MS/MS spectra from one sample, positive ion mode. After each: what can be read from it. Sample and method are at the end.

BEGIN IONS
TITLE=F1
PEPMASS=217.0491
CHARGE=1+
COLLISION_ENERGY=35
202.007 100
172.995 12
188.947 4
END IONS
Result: Best ion formula, uncertain: C12H9O4+. This scan alone may not settle the call. Some main peaks are unassigned, so the spectrum may be mixed. Observed at 71.6 min.

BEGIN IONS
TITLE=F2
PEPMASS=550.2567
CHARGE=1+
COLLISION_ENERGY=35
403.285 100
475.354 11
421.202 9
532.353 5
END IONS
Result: Tentative formulas, best first: C28H41NO8P+, score 0.27. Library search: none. Observed at 71.2 min.

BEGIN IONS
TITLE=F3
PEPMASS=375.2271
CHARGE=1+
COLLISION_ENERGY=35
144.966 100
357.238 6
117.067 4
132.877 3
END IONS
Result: Tentative formulas, best first: C17H37NaO5P+, score 0.08. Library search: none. Observed at 71.7 min.

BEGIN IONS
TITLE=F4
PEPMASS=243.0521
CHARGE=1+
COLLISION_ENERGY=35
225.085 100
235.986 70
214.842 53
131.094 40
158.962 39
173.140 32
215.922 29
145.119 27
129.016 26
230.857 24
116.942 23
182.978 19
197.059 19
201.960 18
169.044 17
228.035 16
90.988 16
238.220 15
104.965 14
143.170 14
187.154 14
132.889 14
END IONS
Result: No formula scored well. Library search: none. Observed at 71.5 min.

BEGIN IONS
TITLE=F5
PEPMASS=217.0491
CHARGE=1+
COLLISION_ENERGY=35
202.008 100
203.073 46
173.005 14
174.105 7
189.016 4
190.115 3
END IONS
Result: Best ion formula, uncertain: C12H9O4+. This scan alone may not settle the call. Some main peaks are unassigned, so the spectrum may be mixed. Observed at 71.5 min.

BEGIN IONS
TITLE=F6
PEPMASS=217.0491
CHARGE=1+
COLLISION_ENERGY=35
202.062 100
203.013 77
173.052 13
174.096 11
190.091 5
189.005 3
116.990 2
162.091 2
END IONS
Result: Best ion formula, uncertain: C12H9O4+. This scan alone may not settle the call. Some main peaks are unassigned, so the spectrum may be mixed. Observed at 71.5 min.

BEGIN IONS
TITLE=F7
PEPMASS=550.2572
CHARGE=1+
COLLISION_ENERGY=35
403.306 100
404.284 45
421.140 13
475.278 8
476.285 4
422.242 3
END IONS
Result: No formula scored well. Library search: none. Observed at 69.9 min.

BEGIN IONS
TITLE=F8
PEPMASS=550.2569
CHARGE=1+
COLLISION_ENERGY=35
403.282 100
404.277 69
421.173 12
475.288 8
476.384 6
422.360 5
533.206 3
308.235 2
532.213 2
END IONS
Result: No formula scored well. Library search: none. Observed at 72.0 min.

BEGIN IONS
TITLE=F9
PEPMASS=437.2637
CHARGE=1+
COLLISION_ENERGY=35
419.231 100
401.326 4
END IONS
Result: Tentative formulas, best first: C23H37N2O6+, score 0.23. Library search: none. Observed at 69.7 min.

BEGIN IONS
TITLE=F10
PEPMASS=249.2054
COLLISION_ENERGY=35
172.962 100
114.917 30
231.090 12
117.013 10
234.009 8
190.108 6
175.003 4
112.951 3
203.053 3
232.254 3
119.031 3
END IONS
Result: Likely inorganic or metal-containing ion. This scan alone may not settle the call. Observed at 72.5 min.

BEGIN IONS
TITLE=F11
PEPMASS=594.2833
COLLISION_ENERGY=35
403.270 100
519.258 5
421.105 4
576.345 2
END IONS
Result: Tentative formulas, best first: C29H44N3O8S+, score 0.09. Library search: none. Observed at 71.8 min.

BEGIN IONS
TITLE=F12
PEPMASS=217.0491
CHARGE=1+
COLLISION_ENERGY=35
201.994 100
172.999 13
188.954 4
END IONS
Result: Best ion formula, uncertain: C12H9O4+. This scan alone may not settle the call. Some main peaks are unassigned, so the spectrum may be mixed. Observed at 71.7 min.

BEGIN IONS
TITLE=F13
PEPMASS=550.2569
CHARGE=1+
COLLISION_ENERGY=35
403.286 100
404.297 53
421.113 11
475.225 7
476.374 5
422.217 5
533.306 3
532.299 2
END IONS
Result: Tentative formulas, best first: C23H46NNaO8PS+, score 0.10. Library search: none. Observed at 71.9 min.

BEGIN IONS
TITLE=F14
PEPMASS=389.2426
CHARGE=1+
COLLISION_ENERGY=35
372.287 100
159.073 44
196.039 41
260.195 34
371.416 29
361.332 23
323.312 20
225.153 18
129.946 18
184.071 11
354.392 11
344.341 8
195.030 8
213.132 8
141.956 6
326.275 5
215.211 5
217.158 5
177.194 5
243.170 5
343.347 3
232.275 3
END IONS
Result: Best ion formula, uncertain: C22H33N2O4+. Another ion of the same compound would help confirm this. Some main peaks are unassigned, so the spectrum may be mixed. Observed at 71.9 min.

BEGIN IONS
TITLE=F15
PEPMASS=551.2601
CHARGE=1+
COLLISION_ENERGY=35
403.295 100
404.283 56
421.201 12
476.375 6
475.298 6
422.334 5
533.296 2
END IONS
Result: Tentative formulas, best first: C28H43N2O5S2+, score 0.20. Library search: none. Observed at 70.3 min.

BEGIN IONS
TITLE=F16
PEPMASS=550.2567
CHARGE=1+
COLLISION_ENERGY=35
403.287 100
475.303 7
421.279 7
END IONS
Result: Tentative formulas, best first: C23H46NNaO8PS+, score 0.13. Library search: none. Observed at 70.3 min.

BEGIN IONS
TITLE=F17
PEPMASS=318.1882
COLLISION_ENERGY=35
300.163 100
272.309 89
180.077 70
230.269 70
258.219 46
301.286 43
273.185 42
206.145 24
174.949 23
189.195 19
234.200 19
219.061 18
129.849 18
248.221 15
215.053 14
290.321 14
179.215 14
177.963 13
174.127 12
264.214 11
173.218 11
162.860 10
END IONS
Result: Small ions: 174.127 C12H16N+. No formula scored well. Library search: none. Observed at 70.3 min.

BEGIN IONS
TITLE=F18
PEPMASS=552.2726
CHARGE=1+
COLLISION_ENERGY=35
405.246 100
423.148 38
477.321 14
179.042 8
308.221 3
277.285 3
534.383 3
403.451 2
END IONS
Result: Tentative formulas, best first: C27H42N3O7S+, score 0.10. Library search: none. Observed at 69.6 min.

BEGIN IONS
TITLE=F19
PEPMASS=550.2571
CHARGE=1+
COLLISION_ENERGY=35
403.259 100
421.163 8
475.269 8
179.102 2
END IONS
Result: Tentative formulas, best first: C20H45N3O10PS+, score 0.23. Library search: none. Observed at 70.0 min.

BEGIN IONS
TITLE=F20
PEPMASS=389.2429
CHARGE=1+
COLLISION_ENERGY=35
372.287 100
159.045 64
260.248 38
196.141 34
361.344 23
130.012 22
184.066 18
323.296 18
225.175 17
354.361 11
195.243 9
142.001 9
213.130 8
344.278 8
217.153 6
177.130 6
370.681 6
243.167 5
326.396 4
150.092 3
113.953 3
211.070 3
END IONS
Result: Best ion formula, uncertain: C22H33N2O4+. Another ion of the same compound would help confirm this. Some main peaks are unassigned, so the spectrum may be mixed. Observed at 71.9 min.

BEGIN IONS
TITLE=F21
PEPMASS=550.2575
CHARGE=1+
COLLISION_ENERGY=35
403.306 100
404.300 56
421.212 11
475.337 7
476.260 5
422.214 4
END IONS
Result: Tentative formulas, best first: C23H46NNaO8PS+, score 0.10. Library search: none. Observed at 69.9 min.

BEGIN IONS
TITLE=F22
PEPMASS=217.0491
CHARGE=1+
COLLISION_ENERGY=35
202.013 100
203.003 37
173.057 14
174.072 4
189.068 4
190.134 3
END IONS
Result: Best ion formula, uncertain: C12H9O4+. This scan alone may not settle the call. Some main peaks are unassigned, so the spectrum may be mixed. Observed at 71.4 min.

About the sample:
Listed for the study as a whole: Petroselinum crispum, blank sample
Instrument: LTQ-FT (Thermo Fisher Scientific)
Run details: treatment: cultivation shelf grown; tissue: root; organism: Petroselinum crispum; cultivar: Paramount
Data set: LC-MS analysis of parsley
